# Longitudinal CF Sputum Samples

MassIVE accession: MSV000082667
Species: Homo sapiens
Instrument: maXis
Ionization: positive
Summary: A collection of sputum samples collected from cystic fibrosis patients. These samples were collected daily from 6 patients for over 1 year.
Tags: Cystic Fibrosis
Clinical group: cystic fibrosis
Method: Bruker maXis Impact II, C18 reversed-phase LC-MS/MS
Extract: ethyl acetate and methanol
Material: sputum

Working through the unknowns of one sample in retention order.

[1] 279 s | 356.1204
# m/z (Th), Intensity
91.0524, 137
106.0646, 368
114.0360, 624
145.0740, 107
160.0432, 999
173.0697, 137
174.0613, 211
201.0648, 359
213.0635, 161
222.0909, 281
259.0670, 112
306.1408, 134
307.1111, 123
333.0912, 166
Low-mass fragments fit 106.0646 C7H8N+.

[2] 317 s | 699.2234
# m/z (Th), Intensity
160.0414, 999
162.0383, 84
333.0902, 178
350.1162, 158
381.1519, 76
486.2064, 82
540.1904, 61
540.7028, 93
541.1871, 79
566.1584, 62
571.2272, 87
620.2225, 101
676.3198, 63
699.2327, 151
[M+H]+ of C32H38N6O8S2; probably CC1(C)SC(C(NC(=O)C(N)c2ccccc2)C(=O)NC(C(=O)NC2C(=O)N3C2SC(C)(C)C3C(=O)O)c2ccccc2)NC1C(=O)O or a near isomer.
Structure candidates for C32H38N6O8S2 [M+H]+, most likely first: CC1(C)SC(C(NC(=O)C(N)c2ccccc2)C(=O)NC(C(=O)NC2C(=O)N3C2SC(C)(C)C3C(=O)O)c2ccccc2)NC1C(=O)O: 0.72 | none of these: 0.28
Peak assignments: 160.0414 C6H10NO2S+ | 162.0383 C5H8NO5+

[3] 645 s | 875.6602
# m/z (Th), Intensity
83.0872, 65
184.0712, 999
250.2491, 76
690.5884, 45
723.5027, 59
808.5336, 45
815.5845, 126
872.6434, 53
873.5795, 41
Ion formula probably C51H92N2O7P+.
Peak assignments: 723.5027 C40H72N2O7P+ (C11H20 lost) | 815.5845 C49H84O7P+ (C2H8N2 lost)

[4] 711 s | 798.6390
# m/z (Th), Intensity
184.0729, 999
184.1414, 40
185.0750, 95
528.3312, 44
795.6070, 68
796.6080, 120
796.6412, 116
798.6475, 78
Ion C46H89NO7P+, likely [M+H]+ of C46H88NO7P; structure open. This scan alone may not settle the call.

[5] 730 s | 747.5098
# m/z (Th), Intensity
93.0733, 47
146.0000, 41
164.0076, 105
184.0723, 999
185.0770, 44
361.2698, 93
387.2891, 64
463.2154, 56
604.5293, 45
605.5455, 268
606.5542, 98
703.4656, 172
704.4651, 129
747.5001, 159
Ion formula probably C43H73NO7P+. What was isolated is the M+1 isotope of that ion.

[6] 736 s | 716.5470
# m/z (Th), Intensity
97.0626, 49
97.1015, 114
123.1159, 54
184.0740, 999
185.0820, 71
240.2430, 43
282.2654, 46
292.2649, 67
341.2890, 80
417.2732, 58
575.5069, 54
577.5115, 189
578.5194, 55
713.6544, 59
Low-mass fragments fit 123.1159 C9H15+, 97.1015 C7H13+.

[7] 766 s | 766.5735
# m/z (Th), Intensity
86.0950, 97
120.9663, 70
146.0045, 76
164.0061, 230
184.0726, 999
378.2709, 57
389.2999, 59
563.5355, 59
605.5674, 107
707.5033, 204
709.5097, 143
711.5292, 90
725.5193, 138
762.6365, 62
Ion formula probably C44H81NO7P+.
Peak assignments: 86.0950 C5H12N+ | 563.5355 C37H71O3+ | 709.5097 C41H74O7P+ (C3H7N lost) | 711.5292 C41H76O7P+ (C3H5N lost)

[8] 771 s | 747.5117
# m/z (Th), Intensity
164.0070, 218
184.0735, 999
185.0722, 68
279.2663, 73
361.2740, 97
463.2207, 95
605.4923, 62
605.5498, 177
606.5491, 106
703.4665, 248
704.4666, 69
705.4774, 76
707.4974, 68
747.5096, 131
Ion formula probably C43H73NO7P+. What was isolated is the M+1 isotope of that ion.
